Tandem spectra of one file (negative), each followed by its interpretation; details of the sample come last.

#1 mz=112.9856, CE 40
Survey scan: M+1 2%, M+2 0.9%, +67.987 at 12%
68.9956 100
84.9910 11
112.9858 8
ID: C2F3O2-; most likely C2HF3O2 as [M-H]-. No structure assigned. Estimated probability 0.88. RT 5.5 min.
Ranked candidates for C2HF3O2 [M-H]-: 0.55 Trifluoroacetic acid, O=C(O)C(F)(F)F; 0.45 something else
Annotated peaks: 112.9858 C2F3O2- precursor; 84.9910 CF3O- (CO lost); 68.9956 CF3- (CO2 lost)

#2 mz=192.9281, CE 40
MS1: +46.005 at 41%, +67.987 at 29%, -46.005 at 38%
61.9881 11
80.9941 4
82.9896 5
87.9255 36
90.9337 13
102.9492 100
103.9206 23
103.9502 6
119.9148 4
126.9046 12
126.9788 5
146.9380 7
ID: Reads as inorganic or metal-containing ion. Estimated probability 0.80. RT 5.6 min.

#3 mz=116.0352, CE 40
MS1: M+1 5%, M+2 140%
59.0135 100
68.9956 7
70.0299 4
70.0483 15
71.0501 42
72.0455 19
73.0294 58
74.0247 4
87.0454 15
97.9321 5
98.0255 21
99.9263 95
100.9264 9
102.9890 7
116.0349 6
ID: C4H6NO3-; most likely C4H7NO3 as [M-H]-. No structure assigned. Estimated probability 0.85. RT 5.6 min.
Ranked candidates for C4H7NO3 [M-H]-: 0.30 Succinamic acid, NC(=O)CCC(=O)O; 0.05 4-hydroxy-5-methyl-1,3-oxazolidin-2-one, CC1OC(=O)NC1O; 0.65 something else
Annotated peaks: 116.0349 C4H6NO3- precursor; 98.0255 C4H4NO2- (H2O lost); 74.0247 C2H4NO2- (C2H2O lost); 73.0294 C3H5O2- (HNCO lost); 72.0455 C3H6NO- (CO2 lost); 70.0299 C3H4NO- (CH2O2 lost); 59.0135 C2H3O2- (C2H3NO lost)

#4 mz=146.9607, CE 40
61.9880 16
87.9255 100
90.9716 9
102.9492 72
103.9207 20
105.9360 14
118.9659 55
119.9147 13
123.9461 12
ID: Reads as inorganic or metal-containing ion. Estimated probability 0.80. The spectrum may be mixed. RT 5.5 min.

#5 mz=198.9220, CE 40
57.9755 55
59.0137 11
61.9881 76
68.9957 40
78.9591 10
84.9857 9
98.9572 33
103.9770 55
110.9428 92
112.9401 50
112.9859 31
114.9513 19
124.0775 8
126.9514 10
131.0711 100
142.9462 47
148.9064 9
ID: Reads as inorganic or metal-containing ion. Estimated probability 0.80. The spectrum may be mixed. RT 5.6 min.

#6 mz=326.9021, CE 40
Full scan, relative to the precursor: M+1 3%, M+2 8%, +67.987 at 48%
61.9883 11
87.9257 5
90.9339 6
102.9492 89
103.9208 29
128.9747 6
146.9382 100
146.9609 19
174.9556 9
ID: Reads as inorganic or metal-containing ion. Estimated probability 0.80. RT 5.6 min.

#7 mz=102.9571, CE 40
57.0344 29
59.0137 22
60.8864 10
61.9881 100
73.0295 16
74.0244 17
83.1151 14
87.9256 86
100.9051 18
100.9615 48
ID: Unassigned. The spectrum may be mixed. RT 5.6 min.

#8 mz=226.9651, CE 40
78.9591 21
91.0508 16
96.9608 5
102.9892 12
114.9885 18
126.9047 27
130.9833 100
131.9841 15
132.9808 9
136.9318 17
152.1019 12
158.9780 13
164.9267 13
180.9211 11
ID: Reads as inorganic or metal-containing ion. Estimated probability 0.80. The spectrum may be mixed. RT 5.5 min.

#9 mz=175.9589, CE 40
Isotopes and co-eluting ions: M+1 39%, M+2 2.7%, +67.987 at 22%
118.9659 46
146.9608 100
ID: Reads as inorganic or metal-containing ion. Estimated probability 0.80. RT 5.6 min.

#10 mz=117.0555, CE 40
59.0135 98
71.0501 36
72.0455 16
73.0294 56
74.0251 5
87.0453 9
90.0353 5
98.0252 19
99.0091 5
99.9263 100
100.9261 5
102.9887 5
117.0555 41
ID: Ion formula C5H9O3-; adduct and structure open. Estimated probability 0.97. The spectrum may be mixed. RT 5.5 min.
Annotated peaks: 117.0555 C5H9O3- precursor; 87.0453 C4H7O2- (CH2O lost); 73.0294 C3H5O2- (C2H4O lost); 71.0501 C4H7O- (CH2O2 lost); 59.0135 C2H3O2- (C3H6O lost)

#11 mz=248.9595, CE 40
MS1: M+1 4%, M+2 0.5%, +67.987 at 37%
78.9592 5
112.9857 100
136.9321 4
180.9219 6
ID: Reads as inorganic or metal-containing ion. Estimated probability 0.80. RT 5.5 min.

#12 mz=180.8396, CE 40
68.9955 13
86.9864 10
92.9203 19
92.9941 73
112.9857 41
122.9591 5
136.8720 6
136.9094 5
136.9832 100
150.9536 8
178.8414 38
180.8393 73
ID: Reads as inorganic or metal-containing ion. Estimated probability 0.80. The spectrum may be mixed. RT 5.7 min.

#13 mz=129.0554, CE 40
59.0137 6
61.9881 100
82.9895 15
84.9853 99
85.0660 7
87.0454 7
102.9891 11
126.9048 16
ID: Ion formula C6H9O3-; adduct and structure open. Some main peaks are unassigned, so the spectrum may be mixed. The spectrum may be mixed. RT 5.7 min.

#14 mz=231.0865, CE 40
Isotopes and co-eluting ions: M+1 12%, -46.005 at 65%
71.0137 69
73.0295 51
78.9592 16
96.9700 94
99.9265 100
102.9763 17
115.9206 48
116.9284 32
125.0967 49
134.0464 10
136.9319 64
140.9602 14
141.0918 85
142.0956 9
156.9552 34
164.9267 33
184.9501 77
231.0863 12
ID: Ion formula C10H15O6-; adduct and structure open. This ion alone may not settle the call. Some main peaks are unassigned, so the spectrum may be mixed. RT 5.7 min.

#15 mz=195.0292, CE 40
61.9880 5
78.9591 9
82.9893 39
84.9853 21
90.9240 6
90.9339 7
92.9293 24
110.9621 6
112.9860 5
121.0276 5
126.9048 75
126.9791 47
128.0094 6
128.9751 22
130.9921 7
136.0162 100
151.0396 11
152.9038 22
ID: Ion formula C9H7O5-; adduct and structure open. Some main peaks are unassigned, so the spectrum may be mixed. The spectrum may be mixed. RT 5.5 min.

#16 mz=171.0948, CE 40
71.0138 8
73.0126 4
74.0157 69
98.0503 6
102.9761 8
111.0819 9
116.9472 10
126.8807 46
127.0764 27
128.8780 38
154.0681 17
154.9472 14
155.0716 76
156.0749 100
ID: No confident match or formula. The spectrum may be mixed. RT 5.6 min.

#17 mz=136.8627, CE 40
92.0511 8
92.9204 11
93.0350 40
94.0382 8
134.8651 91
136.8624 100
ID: Reads as inorganic or metal-containing ion. A better scan would help confirm this. Estimated probability 0.78. The spectrum may be mixed. RT 5.7 min.

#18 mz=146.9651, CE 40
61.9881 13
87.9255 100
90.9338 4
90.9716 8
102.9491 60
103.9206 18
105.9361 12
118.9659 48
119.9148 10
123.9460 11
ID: Reads as inorganic or metal-containing ion. Estimated probability 0.80. The spectrum may be mixed. RT 5.5 min.

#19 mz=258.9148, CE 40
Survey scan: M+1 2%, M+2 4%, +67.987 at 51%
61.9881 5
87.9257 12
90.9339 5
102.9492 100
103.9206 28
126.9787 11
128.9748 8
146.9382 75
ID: Reads as inorganic or metal-containing ion. Estimated probability 0.80. RT 5.6 min.

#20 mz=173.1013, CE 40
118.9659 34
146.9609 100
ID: Reads as inorganic or metal-containing ion. Estimated probability 0.80. RT 5.6 min.

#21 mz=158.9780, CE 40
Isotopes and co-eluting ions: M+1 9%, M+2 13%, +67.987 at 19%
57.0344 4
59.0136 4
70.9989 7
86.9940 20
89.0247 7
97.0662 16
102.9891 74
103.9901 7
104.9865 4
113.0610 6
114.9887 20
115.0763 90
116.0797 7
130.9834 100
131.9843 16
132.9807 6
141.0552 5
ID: Losses from the precursor: CO to 130.9834, CO2 to 114.9887. RT 5.5 min.

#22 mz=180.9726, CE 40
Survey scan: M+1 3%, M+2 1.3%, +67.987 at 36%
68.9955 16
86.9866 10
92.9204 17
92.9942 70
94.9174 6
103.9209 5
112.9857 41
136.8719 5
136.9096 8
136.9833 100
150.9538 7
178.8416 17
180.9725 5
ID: Likely Trifluoroacetic acid, O=C(O)C(F)(F)F (C2HF3O2, [M-H+HCOONa]-). This ion alone may not settle the call. Estimated probability 0.72. RT 5.6 min.
Annotated peaks: 180.9725 C3HF3NaO4- precursor; 136.9833 C2HF3NaO2- (CO2 lost); 112.9857 C2F3O2- (CHNaO2 lost); 86.9866 CHFNaO2- (C2F2O2 lost); 68.9955 CF3-

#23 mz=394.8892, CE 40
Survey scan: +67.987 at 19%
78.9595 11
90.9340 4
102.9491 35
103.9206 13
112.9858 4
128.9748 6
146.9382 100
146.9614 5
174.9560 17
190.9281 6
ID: Reads as inorganic or metal-containing ion. Estimated probability 0.80. RT 5.5 min.

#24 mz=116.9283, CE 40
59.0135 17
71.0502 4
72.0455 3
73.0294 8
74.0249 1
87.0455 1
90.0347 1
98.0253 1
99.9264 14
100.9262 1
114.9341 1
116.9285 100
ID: Unassigned. RT 5.6 min.

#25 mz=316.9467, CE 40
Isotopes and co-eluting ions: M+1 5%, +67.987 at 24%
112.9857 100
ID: Reads as inorganic or metal-containing ion. Estimated probability 0.80. RT 5.5 min.

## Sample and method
Organism or sample type: Caenorhabditis elegans
This injection: treatment: heat shock; method: negative mode; fraction: 4-4.5 min; fractionation: fraction 4-4.5 min
Project: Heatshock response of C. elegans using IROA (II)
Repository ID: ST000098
